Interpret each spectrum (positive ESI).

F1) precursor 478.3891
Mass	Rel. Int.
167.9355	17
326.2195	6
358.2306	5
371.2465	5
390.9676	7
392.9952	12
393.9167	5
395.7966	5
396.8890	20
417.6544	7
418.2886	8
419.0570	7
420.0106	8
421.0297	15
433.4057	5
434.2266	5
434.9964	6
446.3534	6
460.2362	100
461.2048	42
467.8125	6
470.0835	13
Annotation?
Ion formula probably C29H52NO4+. This scan alone may not settle the call. Some main peaks are unassigned, so the spectrum may be mixed. tR 749 s.

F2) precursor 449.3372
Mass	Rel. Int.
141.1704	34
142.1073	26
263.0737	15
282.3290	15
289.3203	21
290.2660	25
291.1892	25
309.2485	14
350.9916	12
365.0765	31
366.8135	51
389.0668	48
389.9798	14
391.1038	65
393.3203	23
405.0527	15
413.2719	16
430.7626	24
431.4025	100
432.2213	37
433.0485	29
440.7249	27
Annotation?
Ion formula probably C26H45N2O4+. This scan alone may not settle the call. Some main peaks are unassigned, so the spectrum may be mixed. tR 758 s.

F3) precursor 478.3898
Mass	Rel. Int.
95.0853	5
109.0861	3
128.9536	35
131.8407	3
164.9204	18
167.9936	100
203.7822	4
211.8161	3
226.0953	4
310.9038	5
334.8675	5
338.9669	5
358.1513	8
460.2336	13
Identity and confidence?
Ion formula probably C29H52NO4+. This scan alone may not settle the call. Some main peaks are unassigned, so the spectrum may be mixed. tR 761 s.

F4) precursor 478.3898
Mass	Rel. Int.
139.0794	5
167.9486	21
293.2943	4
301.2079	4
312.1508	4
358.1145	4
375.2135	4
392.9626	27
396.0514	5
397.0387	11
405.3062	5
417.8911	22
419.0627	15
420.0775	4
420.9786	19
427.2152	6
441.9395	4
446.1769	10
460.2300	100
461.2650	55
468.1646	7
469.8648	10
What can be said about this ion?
Ion formula probably C29H52NO4+. This scan alone may not settle the call. Some main peaks are unassigned, so the spectrum may be mixed. tR 762 s.

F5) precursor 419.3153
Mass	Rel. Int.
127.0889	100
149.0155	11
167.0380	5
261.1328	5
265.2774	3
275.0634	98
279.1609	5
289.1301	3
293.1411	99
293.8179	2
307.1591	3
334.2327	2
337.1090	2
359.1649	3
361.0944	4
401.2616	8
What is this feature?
Ion formula probably C26H43O4+. This scan alone may not settle the call. Some main peaks are unassigned, so the spectrum may be mixed. tR 763 s.

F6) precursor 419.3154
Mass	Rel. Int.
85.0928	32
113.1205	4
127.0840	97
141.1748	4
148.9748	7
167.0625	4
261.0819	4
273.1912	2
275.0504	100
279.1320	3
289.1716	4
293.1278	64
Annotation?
Ion formula probably C26H43O4+. This scan alone may not settle the call. Some main peaks are unassigned, so the spectrum may be mixed. tR 773 s.

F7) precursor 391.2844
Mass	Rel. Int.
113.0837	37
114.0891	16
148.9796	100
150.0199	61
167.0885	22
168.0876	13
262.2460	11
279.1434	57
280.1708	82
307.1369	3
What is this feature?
Ion formula probably C24H39O4+. This scan alone may not settle the call. Some main peaks are unassigned, so the spectrum may be mixed. tR 777 s.

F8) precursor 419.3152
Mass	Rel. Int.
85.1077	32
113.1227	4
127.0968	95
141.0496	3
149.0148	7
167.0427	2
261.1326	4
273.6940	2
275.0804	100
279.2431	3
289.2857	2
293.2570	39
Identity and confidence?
Ion formula probably C26H43O4+. This scan alone may not settle the call. Some main peaks are unassigned, so the spectrum may be mixed. tR 782 s.

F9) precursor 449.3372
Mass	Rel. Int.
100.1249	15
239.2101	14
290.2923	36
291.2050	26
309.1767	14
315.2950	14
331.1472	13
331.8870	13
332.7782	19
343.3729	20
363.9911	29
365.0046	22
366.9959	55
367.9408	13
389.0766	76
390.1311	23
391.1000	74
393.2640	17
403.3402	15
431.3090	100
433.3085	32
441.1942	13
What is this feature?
Ion formula probably C26H45N2O4+. This scan alone may not settle the call. Some main peaks are unassigned, so the spectrum may be mixed. tR 783 s.

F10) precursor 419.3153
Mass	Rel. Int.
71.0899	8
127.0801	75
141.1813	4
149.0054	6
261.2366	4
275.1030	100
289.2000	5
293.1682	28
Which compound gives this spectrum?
Ion formula C26H43O4+; adduct and structure open. This scan alone may not settle the call. Some main peaks are unassigned, so the spectrum may be mixed. tR 803 s.

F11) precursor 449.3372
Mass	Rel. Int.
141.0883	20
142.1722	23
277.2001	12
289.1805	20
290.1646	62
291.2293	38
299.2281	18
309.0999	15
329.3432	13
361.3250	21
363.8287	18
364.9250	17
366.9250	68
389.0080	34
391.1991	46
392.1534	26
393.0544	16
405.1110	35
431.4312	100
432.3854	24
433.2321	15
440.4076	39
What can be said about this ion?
Ion formula probably C26H45N2O4+. This scan alone may not settle the call. Some main peaks are unassigned, so the spectrum may be mixed. tR 804 s.

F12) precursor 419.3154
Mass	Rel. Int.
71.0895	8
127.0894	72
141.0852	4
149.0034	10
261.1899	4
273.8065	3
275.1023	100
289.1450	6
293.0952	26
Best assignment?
Ion formula C26H43O4+; adduct and structure open. This scan alone may not settle the call. Some main peaks are unassigned, so the spectrum may be mixed. tR 814 s.

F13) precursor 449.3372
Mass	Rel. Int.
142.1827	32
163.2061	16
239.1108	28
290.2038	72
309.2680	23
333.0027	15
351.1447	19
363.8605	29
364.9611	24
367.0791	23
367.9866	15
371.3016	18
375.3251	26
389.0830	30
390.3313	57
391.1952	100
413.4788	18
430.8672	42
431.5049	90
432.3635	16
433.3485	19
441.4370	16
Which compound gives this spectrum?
Ion formula probably C26H45N2O4+. This scan alone may not settle the call. Some main peaks are unassigned, so the spectrum may be mixed. tR 815 s.

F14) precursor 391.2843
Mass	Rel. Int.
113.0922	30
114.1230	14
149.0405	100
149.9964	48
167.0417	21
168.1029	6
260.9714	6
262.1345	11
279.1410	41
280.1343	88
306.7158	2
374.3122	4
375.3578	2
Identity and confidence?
Ion formula probably C24H39O4+. This scan alone may not settle the call. Some main peaks are unassigned, so the spectrum may be mixed. tR 818 s.

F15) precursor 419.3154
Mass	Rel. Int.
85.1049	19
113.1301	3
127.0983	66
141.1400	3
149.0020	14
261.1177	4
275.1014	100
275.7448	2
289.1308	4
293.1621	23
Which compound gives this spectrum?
Ion formula C26H43O4+; adduct and structure open. This scan alone may not settle the call. Some main peaks are unassigned, so the spectrum may be mixed. tR 825 s.

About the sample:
MS platform: LTQ Velos ETD
Method: LC-MS/MS lipidomics positive mode
Run type: blank
Data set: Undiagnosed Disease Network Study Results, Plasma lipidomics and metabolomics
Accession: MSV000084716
